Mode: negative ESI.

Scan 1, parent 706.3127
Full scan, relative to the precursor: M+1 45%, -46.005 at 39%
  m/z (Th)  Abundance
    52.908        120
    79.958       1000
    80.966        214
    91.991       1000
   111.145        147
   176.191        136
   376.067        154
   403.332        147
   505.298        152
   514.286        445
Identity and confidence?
Formula candidates: C39H46F2N3O5S- 0.44. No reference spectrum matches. Eluted at 5.5 min. Energy setting: 53.

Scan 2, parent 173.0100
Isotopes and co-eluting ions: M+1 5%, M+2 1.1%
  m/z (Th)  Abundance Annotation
    71.015        172  C3H3O2-
    77.914        222
    85.030       1000 C4H5O2- loss of C2O4
    91.990        884
    94.871        217
    96.946        191
Annotation?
Best ion formula, uncertain: C6H5O6-. Confidence 0.72. Eluted at 5.5 min. Energy setting: 53.

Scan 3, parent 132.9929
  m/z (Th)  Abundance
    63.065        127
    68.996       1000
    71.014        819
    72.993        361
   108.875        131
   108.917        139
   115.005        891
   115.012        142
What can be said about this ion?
Best ion formula, uncertain: C7HO3-. A better scan would help confirm this. Some main peaks are unassigned, so the spectrum may be mixed. The spectrum may be mixed. Eluted at 5.6 min. Energy setting: 53.

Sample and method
Mass spectrometer: Thermo Q Exactive Orbitrap
Study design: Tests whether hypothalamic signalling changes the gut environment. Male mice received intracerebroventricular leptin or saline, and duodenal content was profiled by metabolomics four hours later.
Run type: pooled QC
Sample: sample source: Quality Control; chromatography: HILIC; Merck SeQuant ZIC-HILIC (150 x 2.1 mm, 5 µm); material: Duodenum; treatment group: Quality Control
Project: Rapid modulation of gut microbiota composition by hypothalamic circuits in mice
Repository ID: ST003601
